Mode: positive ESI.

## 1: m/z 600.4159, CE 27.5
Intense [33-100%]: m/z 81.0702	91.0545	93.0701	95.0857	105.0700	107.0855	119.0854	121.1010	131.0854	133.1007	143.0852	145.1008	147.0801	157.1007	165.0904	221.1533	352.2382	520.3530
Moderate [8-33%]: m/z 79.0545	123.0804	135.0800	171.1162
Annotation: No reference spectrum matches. Formula candidates: C36H59NO4P+ (100% of fragment height). Small ions: 171.1162 C13H15+, 157.1007 C12H13+, 145.1008 C11H13+, 143.0852 C11H11+, 135.0800 C9H11O+, 133.1007 C10H13+, 131.0854 C10H11+, 123.0804 C8H11O+, 121.1010 C9H13+, 119.0854 C9H11+, 107.0855 C8H11+, 105.0700 C8H9+, 95.0857 C7H11+, 93.0701 C7H9+, 91.0545 C7H7+, 81.0702 C6H9+, 79.0545 C6H7+. Commonly read as 91.0545 (benzyl or tropylium), though other structures fit.

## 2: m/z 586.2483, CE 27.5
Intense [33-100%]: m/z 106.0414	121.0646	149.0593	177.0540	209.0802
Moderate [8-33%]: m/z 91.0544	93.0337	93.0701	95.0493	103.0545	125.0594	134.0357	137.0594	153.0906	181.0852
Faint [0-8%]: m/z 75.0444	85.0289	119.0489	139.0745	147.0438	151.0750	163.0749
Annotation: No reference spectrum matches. Formula candidates: C27H40NO13+ (97% of fragment height). Top candidate: [M+NH4]+ of C27H36O13. If C27H40NO13+: assigned ions: 209.0802 C11H13O4+, 181.0852 C10H13O3+, 177.0540 C10H9O3+, 163.0749 C10H11O2+, 153.0906 C9H13O2+, 151.0750 C9H11O2+, 149.0593 C9H9O2+, 147.0438 C9H7O2+, 139.0745 C8H11O2+, 137.0594 C8H9O2+, 125.0594 C7H9O2+, 121.0646 C8H9O+, 119.0489 C8H7O+, 103.0545 C8H7+, 95.0493 C6H7O+, 93.0701 C7H9+, 93.0337 C6H5O+, 91.0544 C7H7+, 85.0289 C4H5O2+, 75.0444 C3H7O2+.

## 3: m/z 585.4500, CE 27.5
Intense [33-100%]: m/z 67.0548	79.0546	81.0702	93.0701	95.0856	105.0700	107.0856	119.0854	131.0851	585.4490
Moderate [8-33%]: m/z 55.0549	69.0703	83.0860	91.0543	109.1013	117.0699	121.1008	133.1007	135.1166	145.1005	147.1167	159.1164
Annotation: Tentative composition C37H61O5+.
Assigned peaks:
- m/z 55.0549 C4H7+
- m/z 67.0548 C5H7+
- m/z 69.0703 C5H9+
- m/z 79.0546 C6H7+
- m/z 81.0702 C6H9+
- m/z 83.0860 C6H11+
- m/z 91.0543 C7H7+
- m/z 93.0701 C7H9+
- m/z 95.0856 C7H11+
- m/z 105.0700 C8H9+
- m/z 107.0856 C8H11+
- m/z 109.1013 C8H13+
- m/z 117.0699 C9H9+
- m/z 119.0854 C9H11+
- m/z 121.1008 C9H13+
- m/z 131.0851 C10H11+
- m/z 133.1007 C10H13+
- m/z 135.1166 C10H15+
- m/z 145.1005 C11H13+
- m/z 147.1167 C11H15+
- m/z 159.1164 C12H15+
- m/z 585.4490 C37H61O5+ precursor

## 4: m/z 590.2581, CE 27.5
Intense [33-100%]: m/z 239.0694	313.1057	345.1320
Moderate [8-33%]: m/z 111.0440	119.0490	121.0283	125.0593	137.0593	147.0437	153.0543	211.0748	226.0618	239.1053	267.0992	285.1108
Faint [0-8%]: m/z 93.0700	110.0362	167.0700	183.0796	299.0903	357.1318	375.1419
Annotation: Tentative composition C30H40NO11+. (p = 0.80).
Assigned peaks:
- m/z 93.0700 C7H9+
- m/z 111.0440 C6H7O2+
- m/z 119.0490 C8H7O+
- m/z 121.0283 C7H5O2+
- m/z 125.0593 C7H9O2+
- m/z 137.0593 C8H9O2+
- m/z 147.0437 C9H7O2+
- m/z 153.0543 C8H9O3+
- m/z 167.0700 C9H11O3+
- m/z 183.0796 C13H11O+
- m/z 211.0748 C14H11O2+
- m/z 226.0618 C14H10O3+•
- m/z 239.0694 C15H11O3+
- m/z 285.1108 C17H17O4+
- m/z 299.0903 C17H15O5+
- m/z 313.1057 C18H17O5+
- m/z 345.1320 C19H21O6+
- m/z 357.1318 C20H21O6+

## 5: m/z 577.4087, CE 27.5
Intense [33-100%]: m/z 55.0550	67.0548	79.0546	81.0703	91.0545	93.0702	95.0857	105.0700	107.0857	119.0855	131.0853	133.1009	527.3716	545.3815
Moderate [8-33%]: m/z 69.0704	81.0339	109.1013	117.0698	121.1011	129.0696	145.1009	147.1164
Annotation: Ion C34H57O7+, likely [M+H]+ of C34H56O7; structure open. (p = 0.76).
Assigned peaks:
- m/z 55.0550 C4H7+
- m/z 67.0548 C5H7+
- m/z 69.0704 C5H9+
- m/z 79.0546 C6H7+
- m/z 81.0339 C5H5O+
- m/z 81.0703 C6H9+
- m/z 91.0545 C7H7+
- m/z 93.0702 C7H9+
- m/z 95.0857 C7H11+
- m/z 105.0700 C8H9+
- m/z 107.0857 C8H11+
- m/z 109.1013 C8H13+
- m/z 117.0698 C9H9+
- m/z 119.0855 C9H11+
- m/z 121.1011 C9H13+
- m/z 129.0696 C10H9+
- m/z 131.0853 C10H11+
- m/z 133.1009 C10H13+
- m/z 145.1009 C11H13+
- m/z 147.1164 C11H15+
- m/z 527.3716 C33H51O5+ (CH6O2 lost)
- m/z 545.3815 C33H53O6+ (CH4O lost)

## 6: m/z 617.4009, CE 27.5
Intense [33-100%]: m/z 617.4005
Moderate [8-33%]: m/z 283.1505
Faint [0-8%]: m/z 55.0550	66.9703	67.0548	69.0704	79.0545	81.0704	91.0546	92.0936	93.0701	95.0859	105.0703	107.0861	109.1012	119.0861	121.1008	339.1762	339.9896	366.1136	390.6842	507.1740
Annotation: Ion C34H58NaO8+, likely [M+Na]+ of C34H58O8; structure open. (p = 0.76).
Assigned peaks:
- m/z 55.0550 C4H7+
- m/z 67.0548 C5H7+
- m/z 69.0704 C5H9+
- m/z 79.0545 C6H7+
- m/z 81.0704 C6H9+
- m/z 91.0546 C7H7+
- m/z 93.0701 C7H9+
- m/z 95.0859 C7H11+
- m/z 105.0703 C8H9+
- m/z 107.0861 C8H11+
- m/z 109.1012 C8H13+
- m/z 119.0861 C9H11+
- m/z 121.1008 C9H13+
- m/z 283.1505 C13H24NaO5+
- m/z 617.4005 C34H58NaO8+ precursor

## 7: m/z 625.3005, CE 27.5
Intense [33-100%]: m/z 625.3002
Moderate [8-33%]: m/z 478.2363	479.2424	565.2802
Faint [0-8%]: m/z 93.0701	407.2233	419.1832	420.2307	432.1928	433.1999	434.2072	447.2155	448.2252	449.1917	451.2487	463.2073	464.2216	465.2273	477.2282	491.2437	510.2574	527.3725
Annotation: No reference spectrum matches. No formula scored well. Neutral losses: C2H4O2 to 565.2802, C6H10O4 to 479.2424. Small ions: 93.0701 C7H9+.

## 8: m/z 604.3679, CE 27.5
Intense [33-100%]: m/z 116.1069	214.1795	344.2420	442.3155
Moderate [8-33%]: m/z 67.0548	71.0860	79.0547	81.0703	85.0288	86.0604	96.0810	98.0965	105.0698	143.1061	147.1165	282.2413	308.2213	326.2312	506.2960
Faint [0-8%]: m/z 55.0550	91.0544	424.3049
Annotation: Tentative composition C30H54NO11+. (p = 0.76).
Assigned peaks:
- m/z 55.0550 C4H7+
- m/z 67.0548 C5H7+
- m/z 71.0860 C5H11+
- m/z 79.0547 C6H7+
- m/z 81.0703 C6H9+
- m/z 85.0288 C4H5O2+
- m/z 86.0604 C4H8NO+
- m/z 91.0544 C7H7+
- m/z 96.0810 C6H10N+
- m/z 98.0965 C6H12N+
- m/z 105.0698 C8H9+
- m/z 116.1069 C6H14NO+
- m/z 143.1061 C8H15O2+
- m/z 147.1165 C11H15+
- m/z 214.1795 C12H24NO2+
- m/z 308.2213 C18H30NO3+
- m/z 326.2312 C18H32NO4+
- m/z 344.2420 C18H34NO5+
- m/z 424.3049 C24H42NO5+ (C6H12O6 lost)
- m/z 442.3155 C24H44NO6+ (C6H10O5 lost)
- m/z 506.2960 C24H44NO10+ (C6H10O lost)

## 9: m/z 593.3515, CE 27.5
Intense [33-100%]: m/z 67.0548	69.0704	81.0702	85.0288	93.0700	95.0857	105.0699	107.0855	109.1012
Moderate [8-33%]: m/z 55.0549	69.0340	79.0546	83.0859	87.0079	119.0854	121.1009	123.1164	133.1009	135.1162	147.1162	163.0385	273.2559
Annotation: Ion C29H53O12+, likely [M+H]+ of C29H52O12; structure open. (p = 0.77).
Assigned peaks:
- m/z 55.0549 C4H7+
- m/z 67.0548 C5H7+
- m/z 69.0340 C4H5O+
- m/z 69.0704 C5H9+
- m/z 79.0546 C6H7+
- m/z 81.0702 C6H9+
- m/z 83.0859 C6H11+
- m/z 85.0288 C4H5O2+
- m/z 87.0079 C3H3O3+
- m/z 93.0700 C7H9+
- m/z 95.0857 C7H11+
- m/z 105.0699 C8H9+
- m/z 107.0855 C8H11+
- m/z 109.1012 C8H13+
- m/z 119.0854 C9H11+
- m/z 121.1009 C9H13+
- m/z 123.1164 C9H15+
- m/z 133.1009 C10H13+
- m/z 135.1162 C10H15+
- m/z 147.1162 C11H15+
- m/z 163.0385 C9H7O3+

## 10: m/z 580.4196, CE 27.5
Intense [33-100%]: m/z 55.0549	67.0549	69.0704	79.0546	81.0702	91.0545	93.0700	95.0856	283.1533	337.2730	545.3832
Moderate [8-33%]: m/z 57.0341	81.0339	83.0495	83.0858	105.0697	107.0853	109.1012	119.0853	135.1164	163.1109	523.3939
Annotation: Tentative composition C33H58NO7+.
Assigned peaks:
- m/z 55.0549 C4H7+
- m/z 57.0341 C3H5O+
- m/z 67.0549 C5H7+
- m/z 69.0704 C5H9+
- m/z 79.0546 C6H7+
- m/z 81.0339 C5H5O+
- m/z 81.0702 C6H9+
- m/z 83.0495 C5H7O+
- m/z 83.0858 C6H11+
- m/z 91.0545 C7H7+
- m/z 93.0700 C7H9+
- m/z 95.0856 C7H11+
- m/z 105.0697 C8H9+
- m/z 107.0853 C8H11+
- m/z 109.1012 C8H13+
- m/z 119.0853 C9H11+
- m/z 135.1164 C10H15+
- m/z 163.1109 C11H15O+
- m/z 283.1533 C15H23O5+
- m/z 337.2730 C21H37O3+
- m/z 545.3832 C33H53O6+ (H2O + NH3 lost)

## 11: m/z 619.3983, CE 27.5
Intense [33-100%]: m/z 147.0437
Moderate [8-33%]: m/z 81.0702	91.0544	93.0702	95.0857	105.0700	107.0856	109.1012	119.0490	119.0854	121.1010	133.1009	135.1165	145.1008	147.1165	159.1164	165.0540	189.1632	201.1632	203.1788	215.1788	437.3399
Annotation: [M+H]+ of C39H54O6; a weak lead is 3-O-cis-Coumaroylmaslinic acid, CC1(C)CCC2(C(=O)O)CCC3(C)C(=CCC4C5(C)CC(O)C(OC(=O)C=Cc6ccc(O)cc6)C(C)(C)C5CCC43C)C2C1 or something close to it. (p = 0.51).
Structure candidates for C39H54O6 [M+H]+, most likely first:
- 3-O-cis-Coumaroylmaslinic acid, CC1(C)CCC2(C(=O)O)CCC3(C)C(=CCC4C5(C)CC(O)C(OC(=O)C=Cc6ccc(O)cc6)C(C)(C)C5CCC43C)C2C1 (0.12)
- CC1CCC2(C(=O)O)CCC3(C)C(=CCC4C5(C)CC(O)C(OC(=O)C=Cc6ccc(O)cc6)C(C)(C)C5CCC43C)C2C1C (0.07)
- coumaroylhederagenin, CC1(C)CCC2(C(=O)O)CCC3(C)C(=CCC4C5(C)CCC(O)C(C)(COC(=O)C=Cc6ccc(O)cc6)C5CCC43C)C2C1 (0.03)
- none of these (0.78)
Assigned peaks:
- m/z 81.0702 C6H9+
- m/z 91.0544 C7H7+
- m/z 93.0702 C7H9+
- m/z 95.0857 C7H11+
- m/z 105.0700 C8H9+
- m/z 107.0856 C8H11+
- m/z 109.1012 C8H13+
- m/z 119.0490 C8H7O+
- m/z 119.0854 C9H11+
- m/z 121.1010 C9H13+
- m/z 133.1009 C10H13+
- m/z 135.1165 C10H15+
- m/z 145.1008 C11H13+
- m/z 147.0437 C9H7O2+
- m/z 147.1165 C11H15+
- m/z 159.1164 C12H15+
- m/z 165.0540 C9H9O3+
- m/z 189.1632 C14H21+
- m/z 201.1632 C15H21+
- m/z 203.1788 C15H23+
- m/z 215.1788 C16H23+
- m/z 437.3399 C30H45O2+ (C9H10O4 lost)

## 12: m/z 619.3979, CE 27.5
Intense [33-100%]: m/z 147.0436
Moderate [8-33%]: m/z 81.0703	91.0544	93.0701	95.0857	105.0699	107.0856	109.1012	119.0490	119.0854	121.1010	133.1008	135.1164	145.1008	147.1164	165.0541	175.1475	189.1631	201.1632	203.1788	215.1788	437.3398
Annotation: [M+H]+ of C39H54O6; a weak lead is 3-O-cis-Coumaroylmaslinic acid, CC1(C)CCC2(C(=O)O)CCC3(C)C(=CCC4C5(C)CC(O)C(OC(=O)C=Cc6ccc(O)cc6)C(C)(C)C5CCC43C)C2C1 or something close to it. (p = 0.51).
Structure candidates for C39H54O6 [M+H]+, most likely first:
- 3-O-cis-Coumaroylmaslinic acid, CC1(C)CCC2(C(=O)O)CCC3(C)C(=CCC4C5(C)CC(O)C(OC(=O)C=Cc6ccc(O)cc6)C(C)(C)C5CCC43C)C2C1 (0.12)
- CC1CCC2(C(=O)O)CCC3(C)C(=CCC4C5(C)CC(O)C(OC(=O)C=Cc6ccc(O)cc6)C(C)(C)C5CCC43C)C2C1C (0.07)
- coumaroylhederagenin, CC1(C)CCC2(C(=O)O)CCC3(C)C(=CCC4C5(C)CCC(O)C(C)(COC(=O)C=Cc6ccc(O)cc6)C5CCC43C)C2C1 (0.03)
- none of these (0.78)
Assigned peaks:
- m/z 81.0703 C6H9+
- m/z 91.0544 C7H7+
- m/z 93.0701 C7H9+
- m/z 95.0857 C7H11+
- m/z 105.0699 C8H9+
- m/z 107.0856 C8H11+
- m/z 109.1012 C8H13+
- m/z 119.0490 C8H7O+
- m/z 119.0854 C9H11+
- m/z 121.1010 C9H13+
- m/z 133.1008 C10H13+
- m/z 135.1164 C10H15+
- m/z 145.1008 C11H13+
- m/z 147.0436 C9H7O2+
- m/z 147.1164 C11H15+
- m/z 165.0541 C9H9O3+
- m/z 175.1475 C13H19+
- m/z 189.1631 C14H21+
- m/z 201.1632 C15H21+
- m/z 203.1788 C15H23+
- m/z 215.1788 C16H23+
- m/z 437.3398 C30H45O2+ (C9H10O4 lost)

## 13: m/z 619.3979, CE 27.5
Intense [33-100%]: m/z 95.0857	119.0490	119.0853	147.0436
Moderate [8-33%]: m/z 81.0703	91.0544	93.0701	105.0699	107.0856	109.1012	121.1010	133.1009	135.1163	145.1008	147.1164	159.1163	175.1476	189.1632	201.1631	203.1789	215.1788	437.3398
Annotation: [M+H]+ of C39H54O6; a weak lead is 3-O-cis-Coumaroylmaslinic acid, CC1(C)CCC2(C(=O)O)CCC3(C)C(=CCC4C5(C)CC(O)C(OC(=O)C=Cc6ccc(O)cc6)C(C)(C)C5CCC43C)C2C1 or something close to it. (p = 0.51).
Structure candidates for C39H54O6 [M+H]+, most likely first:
- 3-O-cis-Coumaroylmaslinic acid, CC1(C)CCC2(C(=O)O)CCC3(C)C(=CCC4C5(C)CC(O)C(OC(=O)C=Cc6ccc(O)cc6)C(C)(C)C5CCC43C)C2C1 (0.12)
- CC1CCC2(C(=O)O)CCC3(C)C(=CCC4C5(C)CC(O)C(OC(=O)C=Cc6ccc(O)cc6)C(C)(C)C5CCC43C)C2C1C (0.07)
- coumaroylhederagenin, CC1(C)CCC2(C(=O)O)CCC3(C)C(=CCC4C5(C)CCC(O)C(C)(COC(=O)C=Cc6ccc(O)cc6)C5CCC43C)C2C1 (0.03)
- none of these (0.78)
Assigned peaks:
- m/z 81.0703 C6H9+
- m/z 91.0544 C7H7+
- m/z 93.0701 C7H9+
- m/z 95.0857 C7H11+
- m/z 105.0699 C8H9+
- m/z 107.0856 C8H11+
- m/z 109.1012 C8H13+
- m/z 119.0490 C8H7O+
- m/z 119.0853 C9H11+
- m/z 121.1010 C9H13+
- m/z 133.1009 C10H13+
- m/z 135.1163 C10H15+
- m/z 145.1008 C11H13+
- m/z 147.0436 C9H7O2+
- m/z 147.1164 C11H15+
- m/z 159.1163 C12H15+
- m/z 175.1476 C13H19+
- m/z 189.1632 C14H21+
- m/z 201.1631 C15H21+
- m/z 203.1789 C15H23+
- m/z 215.1788 C16H23+
- m/z 437.3398 C30H45O2+ (C9H10O4 lost)

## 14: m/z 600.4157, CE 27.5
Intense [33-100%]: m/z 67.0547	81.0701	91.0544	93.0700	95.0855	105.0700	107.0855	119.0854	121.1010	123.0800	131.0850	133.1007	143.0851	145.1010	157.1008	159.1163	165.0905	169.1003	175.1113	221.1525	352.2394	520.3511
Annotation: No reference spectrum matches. No formula scored well. Small ions: 159.1163 C12H15+, 157.1008 C12H13+, 145.1010 C11H13+, 143.0851 C11H11+, 133.1007 C10H13+, 131.0850 C10H11+, 123.0800 C8H11O+, 121.1010 C9H13+, 119.0854 C9H11+, 107.0855 C8H11+, 105.0700 C8H9+, 95.0855 C7H11+, 93.0700 C7H9+, 91.0544 C7H7+, 81.0701 C6H9+, 67.0547 C5H7+. Commonly read as 91.0544 (benzyl or tropylium), though other structures fit.

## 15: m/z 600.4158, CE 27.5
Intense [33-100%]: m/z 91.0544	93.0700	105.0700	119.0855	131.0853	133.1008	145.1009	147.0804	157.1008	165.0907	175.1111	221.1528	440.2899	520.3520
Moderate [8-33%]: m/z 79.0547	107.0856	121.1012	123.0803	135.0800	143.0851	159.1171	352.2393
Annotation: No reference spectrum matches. No formula scored well. Small ions: 159.1171 C12H15+, 157.1008 C12H13+, 145.1009 C11H13+, 143.0851 C11H11+, 135.0800 C9H11O+, 133.1008 C10H13+, 131.0853 C10H11+, 123.0803 C8H11O+, 121.1012 C9H13+, 119.0855 C9H11+, 107.0856 C8H11+, 105.0700 C8H9+, 93.0700 C7H9+, 91.0544 C7H7+, 79.0547 C6H7+. Commonly read as 91.0544 (benzyl or tropylium), though other structures fit.

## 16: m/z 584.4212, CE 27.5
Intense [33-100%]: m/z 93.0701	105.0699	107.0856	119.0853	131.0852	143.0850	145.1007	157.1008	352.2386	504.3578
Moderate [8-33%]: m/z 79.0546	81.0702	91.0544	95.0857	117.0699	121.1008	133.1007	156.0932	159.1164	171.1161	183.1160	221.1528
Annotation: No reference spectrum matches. Formula candidates: C36H59NO3P+ (100% of fragment height). Small ions: 171.1161 C13H15+, 159.1164 C12H15+, 157.1008 C12H13+, 145.1007 C11H13+, 143.0850 C11H11+, 133.1007 C10H13+, 131.0852 C10H11+, 121.1008 C9H13+, 119.0853 C9H11+, 117.0699 C9H9+, 107.0856 C8H11+, 105.0699 C8H9+, 95.0857 C7H11+, 93.0701 C7H9+, 91.0544 C7H7+, 81.0702 C6H9+, 79.0546 C6H7+. Commonly read as 91.0544 (benzyl or tropylium), though other structures fit.

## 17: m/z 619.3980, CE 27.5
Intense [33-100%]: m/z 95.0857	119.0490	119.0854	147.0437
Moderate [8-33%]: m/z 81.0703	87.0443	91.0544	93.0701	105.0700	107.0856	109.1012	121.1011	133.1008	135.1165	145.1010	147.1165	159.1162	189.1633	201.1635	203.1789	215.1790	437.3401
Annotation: [M+H]+ of C39H54O6; a weak lead is 3-O-cis-Coumaroylmaslinic acid, CC1(C)CCC2(C(=O)O)CCC3(C)C(=CCC4C5(C)CC(O)C(OC(=O)C=Cc6ccc(O)cc6)C(C)(C)C5CCC43C)C2C1 or something close to it. (p = 0.51).
Structure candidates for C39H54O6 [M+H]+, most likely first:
- 3-O-cis-Coumaroylmaslinic acid, CC1(C)CCC2(C(=O)O)CCC3(C)C(=CCC4C5(C)CC(O)C(OC(=O)C=Cc6ccc(O)cc6)C(C)(C)C5CCC43C)C2C1 (0.12)
- CC1CCC2(C(=O)O)CCC3(C)C(=CCC4C5(C)CC(O)C(OC(=O)C=Cc6ccc(O)cc6)C(C)(C)C5CCC43C)C2C1C (0.07)
- coumaroylhederagenin, CC1(C)CCC2(C(=O)O)CCC3(C)C(=CCC4C5(C)CCC(O)C(C)(COC(=O)C=Cc6ccc(O)cc6)C5CCC43C)C2C1 (0.03)
- none of these (0.78)
Assigned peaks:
- m/z 81.0703 C6H9+
- m/z 87.0443 C4H7O2+
- m/z 91.0544 C7H7+
- m/z 93.0701 C7H9+
- m/z 95.0857 C7H11+
- m/z 105.0700 C8H9+
- m/z 107.0856 C8H11+
- m/z 109.1012 C8H13+
- m/z 119.0490 C8H7O+
- m/z 119.0854 C9H11+
- m/z 121.1011 C9H13+
- m/z 133.1008 C10H13+
- m/z 135.1165 C10H15+
- m/z 145.1010 C11H13+
- m/z 147.0437 C9H7O2+
- m/z 147.1165 C11H15+
- m/z 159.1162 C12H15+
- m/z 189.1633 C14H21+
- m/z 201.1635 C15H21+
- m/z 203.1789 C15H23+
- m/z 215.1790 C16H23+
- m/z 437.3401 C30H45O2+ (C9H10O4 lost)

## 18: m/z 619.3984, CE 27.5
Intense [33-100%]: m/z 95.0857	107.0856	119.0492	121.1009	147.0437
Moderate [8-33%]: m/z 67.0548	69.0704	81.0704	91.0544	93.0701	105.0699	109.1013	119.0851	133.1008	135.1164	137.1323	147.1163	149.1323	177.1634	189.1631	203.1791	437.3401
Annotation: [M+H]+ of C39H54O6; a weak lead is 3-O-cis-Coumaroylmaslinic acid, CC1(C)CCC2(C(=O)O)CCC3(C)C(=CCC4C5(C)CC(O)C(OC(=O)C=Cc6ccc(O)cc6)C(C)(C)C5CCC43C)C2C1 or something close to it. (p = 0.51).
Structure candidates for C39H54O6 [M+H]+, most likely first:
- 3-O-cis-Coumaroylmaslinic acid, CC1(C)CCC2(C(=O)O)CCC3(C)C(=CCC4C5(C)CC(O)C(OC(=O)C=Cc6ccc(O)cc6)C(C)(C)C5CCC43C)C2C1 (0.12)
- CC1CCC2(C(=O)O)CCC3(C)C(=CCC4C5(C)CC(O)C(OC(=O)C=Cc6ccc(O)cc6)C(C)(C)C5CCC43C)C2C1C (0.07)
- coumaroylhederagenin, CC1(C)CCC2(C(=O)O)CCC3(C)C(=CCC4C5(C)CCC(O)C(C)(COC(=O)C=Cc6ccc(O)cc6)C5CCC43C)C2C1 (0.03)
- none of these (0.78)
Assigned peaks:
- m/z 67.0548 C5H7+
- m/z 69.0704 C5H9+
- m/z 81.0704 C6H9+
- m/z 91.0544 C7H7+
- m/z 93.0701 C7H9+
- m/z 95.0857 C7H11+
- m/z 105.0699 C8H9+
- m/z 107.0856 C8H11+
- m/z 109.1013 C8H13+
- m/z 119.0492 C8H7O+
- m/z 119.0851 C9H11+
- m/z 121.1009 C9H13+
- m/z 133.1008 C10H13+
- m/z 135.1164 C10H15+
- m/z 137.1323 C10H17+
- m/z 147.0437 C9H7O2+
- m/z 147.1163 C11H15+
- m/z 149.1323 C11H17+
- m/z 177.1634 C13H21+
- m/z 189.1631 C14H21+
- m/z 203.1791 C15H23+
- m/z 437.3401 C30H45O2+ (C9H10O4 lost)

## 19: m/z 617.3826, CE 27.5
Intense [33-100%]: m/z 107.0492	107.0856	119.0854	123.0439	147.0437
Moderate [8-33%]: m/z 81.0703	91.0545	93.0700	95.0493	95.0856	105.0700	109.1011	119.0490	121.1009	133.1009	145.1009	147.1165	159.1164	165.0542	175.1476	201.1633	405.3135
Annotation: Tentative composition C39H53O6+. (p = 0.81).
Assigned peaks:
- m/z 81.0703 C6H9+
- m/z 91.0545 C7H7+
- m/z 93.0700 C7H9+
- m/z 95.0493 C6H7O+
- m/z 95.0856 C7H11+
- m/z 105.0700 C8H9+
- m/z 107.0492 C7H7O+
- m/z 107.0856 C8H11+
- m/z 109.1011 C8H13+
- m/z 119.0490 C8H7O+
- m/z 119.0854 C9H11+
- m/z 121.1009 C9H13+
- m/z 123.0439 C7H7O2+
- m/z 133.1009 C10H13+
- m/z 145.1009 C11H13+
- m/z 147.0437 C9H7O2+
- m/z 147.1165 C11H15+
- m/z 159.1164 C12H15+
- m/z 165.0542 C9H9O3+
- m/z 175.1476 C13H19+
- m/z 201.1633 C15H21+
- m/z 405.3135 C29H41O+

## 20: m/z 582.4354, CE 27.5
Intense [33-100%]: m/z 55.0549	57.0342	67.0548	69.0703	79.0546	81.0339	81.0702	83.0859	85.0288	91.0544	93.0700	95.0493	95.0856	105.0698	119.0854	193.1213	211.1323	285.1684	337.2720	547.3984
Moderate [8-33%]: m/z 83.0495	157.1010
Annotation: Tentative composition C33H60NO7+.
Assigned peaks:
- m/z 55.0549 C4H7+
- m/z 57.0342 C3H5O+
- m/z 67.0548 C5H7+
- m/z 69.0703 C5H9+
- m/z 79.0546 C6H7+
- m/z 81.0339 C5H5O+
- m/z 81.0702 C6H9+
- m/z 83.0495 C5H7O+
- m/z 83.0859 C6H11+
- m/z 85.0288 C4H5O2+
- m/z 91.0544 C7H7+
- m/z 93.0700 C7H9+
- m/z 95.0493 C6H7O+
- m/z 95.0856 C7H11+
- m/z 105.0698 C8H9+
- m/z 119.0854 C9H11+
- m/z 157.1010 C12H13+
- m/z 193.1213 C12H17O2+
- m/z 211.1323 C12H19O3+
- m/z 285.1684 C15H25O5+
- m/z 547.3984 C33H55O6+ (H2O + NH3 lost)

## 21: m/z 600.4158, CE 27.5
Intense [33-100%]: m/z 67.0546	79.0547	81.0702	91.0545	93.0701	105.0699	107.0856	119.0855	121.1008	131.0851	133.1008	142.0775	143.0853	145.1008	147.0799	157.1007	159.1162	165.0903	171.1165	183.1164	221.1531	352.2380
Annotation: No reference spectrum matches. No formula scored well. Small ions: 171.1165 C13H15+, 159.1162 C12H15+, 157.1007 C12H13+, 147.0799 C10H11O+, 145.1008 C11H13+, 143.0853 C11H11+, 133.1008 C10H13+, 131.0851 C10H11+, 121.1008 C9H13+, 119.0855 C9H11+, 107.0856 C8H11+, 105.0699 C8H9+, 93.0701 C7H9+, 91.0545 C7H7+, 81.0702 C6H9+, 79.0547 C6H7+, 67.0546 C5H7+. Commonly read as 91.0545 (benzyl or tropylium), though other structures fit.

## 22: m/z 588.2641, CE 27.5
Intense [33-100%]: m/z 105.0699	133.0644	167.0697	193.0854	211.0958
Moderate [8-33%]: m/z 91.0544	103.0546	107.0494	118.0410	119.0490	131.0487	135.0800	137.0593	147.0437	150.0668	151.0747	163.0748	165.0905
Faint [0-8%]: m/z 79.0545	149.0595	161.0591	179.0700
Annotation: [M+NH4]+ of C27H38O13; a weak lead is COc1cc(C(O)C(CO)Oc2c(OC)cc(CCCO)cc2OC)ccc1OC1OC(CO)C(O)C(O)C1O or something close to it. Class: Lignan glycosides. (p = 0.52).
Assigned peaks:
- m/z 79.0545 C6H7+
- m/z 91.0544 C7H7+
- m/z 103.0546 C8H7+
- m/z 105.0699 C8H9+
- m/z 107.0494 C7H7O+
- m/z 119.0490 C8H7O+
- m/z 131.0487 C9H7O+
- m/z 133.0644 C9H9O+
- m/z 135.0800 C9H11O+
- m/z 137.0593 C8H9O2+
- m/z 147.0437 C9H7O2+
- m/z 149.0595 C9H9O2+
- m/z 150.0668 C9H10O2+•
- m/z 151.0747 C9H11O2+
- m/z 161.0591 C10H9O2+
- m/z 163.0748 C10H11O2+
- m/z 165.0905 C10H13O2+
- m/z 167.0697 C9H11O3+
- m/z 179.0700 C10H11O3+
- m/z 193.0854 C11H13O3+
- m/z 211.0958 C11H15O4+

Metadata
Species named by the depositors: Nerium oleander
Acquired on: Q Exactive
Data set: Reference metabolome of Nerium oleander, several tissues, redundant spectra removed
